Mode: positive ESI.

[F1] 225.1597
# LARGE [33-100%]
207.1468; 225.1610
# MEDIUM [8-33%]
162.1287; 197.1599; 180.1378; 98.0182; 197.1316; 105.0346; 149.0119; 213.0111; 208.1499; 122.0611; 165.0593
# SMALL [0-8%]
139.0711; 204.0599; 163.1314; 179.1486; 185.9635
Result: Ion formula probably C12H21N2O2+. It comes off at 51 s.

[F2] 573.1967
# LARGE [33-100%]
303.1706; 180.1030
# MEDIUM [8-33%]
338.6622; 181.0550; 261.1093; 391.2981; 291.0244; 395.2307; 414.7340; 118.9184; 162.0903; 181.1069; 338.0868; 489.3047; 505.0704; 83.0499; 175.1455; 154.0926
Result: Low-mass fragments fit 83.0499 C5H7O+. No confident formula. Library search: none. It comes off at 232 s.

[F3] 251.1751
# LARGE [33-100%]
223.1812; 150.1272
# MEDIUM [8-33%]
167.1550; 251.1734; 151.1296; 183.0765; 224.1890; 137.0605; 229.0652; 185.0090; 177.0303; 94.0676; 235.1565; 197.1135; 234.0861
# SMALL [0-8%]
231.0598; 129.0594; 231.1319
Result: Ion formula probably C14H23N2O2+. It comes off at 198 s.
Peak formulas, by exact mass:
  251.1734: precursor
  223.1812: C13H23N2O+ (loss of CO)
  167.1550: C10H19N2+ (loss of C4H4O2)
  150.1272: C10H16N+
  137.0605: C8H9O2+

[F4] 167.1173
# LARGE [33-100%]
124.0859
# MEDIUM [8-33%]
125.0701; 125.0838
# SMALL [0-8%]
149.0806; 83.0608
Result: Neutral losses: C3H6 to 125.0701. Low-mass fragments fit 83.0608 C4H7N2+. No confident formula. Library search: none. It comes off at 519 s.

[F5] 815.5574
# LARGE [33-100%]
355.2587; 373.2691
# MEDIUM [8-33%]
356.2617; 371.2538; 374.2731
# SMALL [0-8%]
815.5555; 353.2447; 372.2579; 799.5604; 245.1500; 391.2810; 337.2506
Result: Ion formula probably C48H77O10+. What was isolated is the M+2 isotope of that ion. It comes off at 271 s.

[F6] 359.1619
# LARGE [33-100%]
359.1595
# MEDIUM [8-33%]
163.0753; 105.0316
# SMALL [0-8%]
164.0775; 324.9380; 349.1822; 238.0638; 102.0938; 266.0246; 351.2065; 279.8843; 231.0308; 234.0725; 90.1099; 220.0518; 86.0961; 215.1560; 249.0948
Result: Low-mass fragments fit 86.0961 C5H12N+. No confident formula. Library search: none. It comes off at 119 s.

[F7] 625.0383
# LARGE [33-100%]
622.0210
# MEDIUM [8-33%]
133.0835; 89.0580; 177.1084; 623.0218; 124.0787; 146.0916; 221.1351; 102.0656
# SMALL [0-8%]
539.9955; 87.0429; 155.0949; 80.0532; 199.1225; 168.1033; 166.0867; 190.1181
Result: Low-mass fragments fit 146.0916 C5H12N3O2+, 102.0656 C3H8N3O+, 87.0429 C4H7O2+. No confident formula. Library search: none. It comes off at 260 s.

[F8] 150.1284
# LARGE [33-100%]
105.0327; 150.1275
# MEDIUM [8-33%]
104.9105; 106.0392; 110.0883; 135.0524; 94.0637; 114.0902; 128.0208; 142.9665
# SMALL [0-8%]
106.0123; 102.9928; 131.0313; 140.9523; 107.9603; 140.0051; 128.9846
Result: Ion formula probably C10H16N+. Possibly formed in the source. It comes off at 115 s.

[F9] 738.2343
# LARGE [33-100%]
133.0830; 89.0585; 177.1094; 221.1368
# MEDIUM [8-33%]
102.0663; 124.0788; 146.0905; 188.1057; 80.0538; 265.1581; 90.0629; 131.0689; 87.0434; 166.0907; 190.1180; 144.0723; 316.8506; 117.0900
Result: Low-mass fragments fit 89.0585 C4H9O2+, 87.0434 C4H7O2+. Commonly read as 89.0585 (polyethylene glycol unit), though other structures fit. No confident formula. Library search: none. It comes off at 260 s.

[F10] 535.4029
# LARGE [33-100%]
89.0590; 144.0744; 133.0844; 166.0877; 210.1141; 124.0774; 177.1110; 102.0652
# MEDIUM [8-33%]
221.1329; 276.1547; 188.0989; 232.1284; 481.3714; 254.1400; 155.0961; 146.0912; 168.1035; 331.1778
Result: Neutral losses: 3 H2O to 481.3714. Low-mass fragments fit 166.0877 C9H12NO2+, 146.0912 C5H12N3O2+, 102.0652 C3H8N3O+, 89.0590 C4H9O2+. Commonly read as 89.0590 (polyethylene glycol unit), though other structures fit. No confident formula. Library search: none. It comes off at 258 s.

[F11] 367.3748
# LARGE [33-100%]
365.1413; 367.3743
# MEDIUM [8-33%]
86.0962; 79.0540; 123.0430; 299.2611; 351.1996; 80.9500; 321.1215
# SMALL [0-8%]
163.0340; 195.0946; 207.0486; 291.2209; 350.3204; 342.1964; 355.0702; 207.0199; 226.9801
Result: Low-mass fragments fit 86.0962 C5H12N+, 79.0540 C6H7+. Commonly read as 86.0962 (leucine or isoleucine immonium), though other structures fit. No confident formula. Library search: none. It comes off at 362 s.

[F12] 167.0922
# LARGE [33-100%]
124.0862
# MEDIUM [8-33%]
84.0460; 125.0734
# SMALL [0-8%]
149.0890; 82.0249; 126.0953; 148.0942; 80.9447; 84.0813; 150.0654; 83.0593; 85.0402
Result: Ion formula probably C7H11N4O+. A better scan would help confirm this. It comes off at 630 s.
Peak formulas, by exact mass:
  150.0654: C7H8N3O+ (loss of NH3)
  124.0862: C6H10N3+ (loss of HNCO)
  85.0402: C3H5N2O+ (loss of C4H6N2)
  84.0813: C5H10N+ (loss of C2HN3O)
  83.0593: C4H7N2+ (loss of C3H4N2O)
Chance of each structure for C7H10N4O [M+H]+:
  14% (2,6-dimethylpyrimidin-4-yl)urea, Cc1cc(NC(N)=O)nc(C)n1
  86% not listed

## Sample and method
Source: Homo sapiens
Acquired on: impact
Extract: ethanol-water (9:1)
Clinical group: healthy
Material: feces
Time: day 18
Method: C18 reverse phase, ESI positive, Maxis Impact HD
Title: Malawi Legume Study
Tags: Stool, metabolomics
MassIVE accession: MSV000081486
